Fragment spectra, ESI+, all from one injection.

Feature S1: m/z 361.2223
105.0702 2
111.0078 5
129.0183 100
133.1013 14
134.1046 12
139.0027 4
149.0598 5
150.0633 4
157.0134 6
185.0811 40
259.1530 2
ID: [M+H]+ of C18H32O7, probably Tributyl citrate, CCCCOC(=O)CC(O)(CC(=O)OCCCC)C(=O)OCCCC. Class: Carboxylic acids and derivatives. (p = 0.79). Eluted at 10.7 min.
Ranked candidates for C18H32O7 [M+H]+: Tributyl citrate, CCCCOC(=O)CC(O)(CC(=O)OCCCC)C(=O)OCCCC 0.79; tris(2-methylpropyl) 2-hydroxypropane-1,2,3-tricarboxylate, CC(C)COC(=O)CC(O)(CC(=O)OCC(C)C)C(=O)OCC(C)C 0.05; none of these 0.16
Assigned peaks: m/z 111.0078 C5H3O3+; m/z 129.0183 C5H5O4+; m/z 133.1013 C10H13+; m/z 149.0598 C9H9O2+; m/z 157.0134 C6H5O5+; m/z 185.0811 C9H13O4+ (loss of C9H20O3)

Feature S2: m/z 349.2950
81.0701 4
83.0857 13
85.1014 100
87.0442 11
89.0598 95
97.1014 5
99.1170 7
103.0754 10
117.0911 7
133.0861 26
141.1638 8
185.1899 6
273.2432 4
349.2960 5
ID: C19H41O5+; most likely C19H40O5 as [M+H]+. No structure assigned. Class: Organooxygen compounds. (p = 0.99). Eluted at 10.7 min.
Ranked candidates for C19H40O5 [M+H]+: CCCCCCCCCCOCCOCCOCCOCC(C)O (in silico) 0.08; CCCCCCCCCCOCC(C)OCCOCCOCCO (in silico) 0.03; CCCCCCCCCCOCCOCCOCCOCCCO (in silico) 0.03; none of these 0.86
Assigned peaks: m/z 81.0701 C6H9+; m/z 83.0857 C6H11+; m/z 85.1014 C6H13+; m/z 87.0442 C4H7O2+; m/z 97.1014 C7H13+; m/z 99.1170 C7H15+; m/z 103.0754 C5H11O2+; m/z 117.0911 C6H13O2+; m/z 141.1638 C10H21+; m/z 185.1899 C12H25O+ (loss of C7H16O4); m/z 273.2432 C16H33O3+ (loss of C3H8O2); m/z 349.2960 precursor

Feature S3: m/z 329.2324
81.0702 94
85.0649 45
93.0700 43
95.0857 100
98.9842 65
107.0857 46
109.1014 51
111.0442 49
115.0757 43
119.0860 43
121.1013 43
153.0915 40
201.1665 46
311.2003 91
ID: Ion formula probably C18H33O5+. (p = 0.82). Eluted at 10.7 min.
Assigned peaks: m/z 81.0702 C6H9+; m/z 85.0649 C5H9O+; m/z 93.0700 C7H9+; m/z 95.0857 C7H11+; m/z 107.0857 C8H11+; m/z 109.1014 C8H13+; m/z 111.0442 C6H7O2+; m/z 115.0757 C6H11O2+; m/z 119.0860 C9H11+; m/z 121.1013 C9H13+; m/z 153.0915 C9H13O2+ (loss of C9H20O3)

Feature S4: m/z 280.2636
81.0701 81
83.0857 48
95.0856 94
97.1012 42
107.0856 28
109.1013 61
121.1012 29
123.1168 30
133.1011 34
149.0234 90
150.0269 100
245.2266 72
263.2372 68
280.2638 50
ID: Ion formula C18H34NO+; adduct and structure open. Class: Fatty Acyls. (p = 0.97). Eluted at 10.7 min.
Assigned peaks: m/z 81.0701 C6H9+ (loss of C12H25NO); m/z 83.0857 C6H11+ (loss of C12H23NO); m/z 95.0856 C7H11+ (loss of C11H23NO); m/z 97.1012 C7H13+ (loss of C11H21NO); m/z 107.0856 C8H11+ (loss of C10H23NO); m/z 109.1013 C8H13+ (loss of C10H21NO); m/z 121.1012 C9H13+ (loss of C9H21NO); m/z 123.1168 C9H15+ (loss of C9H19NO); m/z 133.1011 C10H13+ (loss of C8H21NO); m/z 245.2266 C18H29+ (loss of H2O + NH3); m/z 263.2372 C18H31O+ (loss of NH3); m/z 280.2638 precursor

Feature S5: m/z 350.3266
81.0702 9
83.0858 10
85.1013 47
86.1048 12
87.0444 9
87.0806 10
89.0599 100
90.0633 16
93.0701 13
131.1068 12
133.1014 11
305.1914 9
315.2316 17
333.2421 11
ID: C19H44NO4+; most likely C19H40O4 as [M+NH4]+. No structure assigned. (p = 0.86). Eluted at 10.7 min.
Assigned peaks: m/z 81.0702 C6H9+; m/z 83.0858 C6H11+; m/z 85.1013 C6H13+; m/z 87.0444 C4H7O2+; m/z 87.0806 C5H11O+; m/z 93.0701 C7H9+; m/z 131.1068 C7H15O2+; m/z 133.1014 C10H13+

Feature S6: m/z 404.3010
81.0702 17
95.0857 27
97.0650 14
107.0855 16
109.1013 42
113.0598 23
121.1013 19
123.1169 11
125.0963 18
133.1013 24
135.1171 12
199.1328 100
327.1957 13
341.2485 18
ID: C21H42NO6+; most likely C21H38O6 as [M+NH4]+. No structure assigned. This scan alone may not settle the call. (p = 0.84). Eluted at 10.7 min.
Assigned peaks: m/z 81.0702 C6H9+; m/z 95.0857 C7H11+; m/z 97.0650 C6H9O+; m/z 107.0855 C8H11+; m/z 109.1013 C8H13+; m/z 113.0598 C6H9O2+; m/z 121.1013 C9H13+; m/z 123.1169 C9H15+; m/z 125.0963 C8H13O+; m/z 133.1013 C10H13+; m/z 135.1171 C10H15+; m/z 199.1328 C11H19O3+

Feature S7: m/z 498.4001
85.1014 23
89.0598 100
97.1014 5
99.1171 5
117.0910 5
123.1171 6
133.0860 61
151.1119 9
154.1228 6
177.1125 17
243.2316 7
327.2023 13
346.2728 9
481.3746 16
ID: [M+NH4]+ of C25H52O8; a weak lead is CCCCCCCCCCCOCCOCCOCCOCCOCCOCCOCCO or something close to it. Class: Organooxygen compounds. (p = 0.53). Eluted at 10.7 min.
Ranked candidates for C25H52O8 [M+NH4]+: CCCCCCCCCCCOCCOCCOCCOCCOCCOCCOCCO 0.53; none of these 0.47
Assigned peaks: m/z 85.1014 C6H13+; m/z 89.0598 C4H9O2+; m/z 97.1014 C7H13+; m/z 99.1171 C7H15+; m/z 117.0910 C6H13O2+; m/z 123.1171 C9H15+; m/z 133.0860 C6H13O3+; m/z 151.1119 C10H15O+; m/z 154.1228 C9H16NO+; m/z 177.1125 C8H17O4+; m/z 243.2316 C15H31O2+; m/z 327.2023 C14H31O8+ (loss of C11H25N); m/z 481.3746 C25H53O8+ (loss of NH3)

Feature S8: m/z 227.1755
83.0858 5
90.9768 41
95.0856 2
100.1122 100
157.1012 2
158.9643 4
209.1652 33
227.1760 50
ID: Tentatively 1,8-diazacyclotetradecane-2,7-dione, O=C1CCCCC(=O)NCCCCCCN1 (C12H22N2O2, [M+H]+). (p = 0.65). Eluted at 10.7 min.
Ranked candidates for C12H22N2O2 [M+H]+: 1,8-diazacyclotetradecane-2,7-dione, O=C1CCCCC(=O)NCCCCCCN1 0.65; none of these 0.35
Assigned peaks: m/z 83.0858 C6H11+ (loss of C6H12N2O2); m/z 100.1122 C6H14N+ (loss of C6H9NO2); m/z 209.1652 C12H21N2O+ (loss of H2O); m/z 227.1760 precursor

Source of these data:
Source given for the study: environmental samples
MS platform: Q Exactive
Sample: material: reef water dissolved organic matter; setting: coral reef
Data set: Moorea2021 Diel PearlJam Recharge
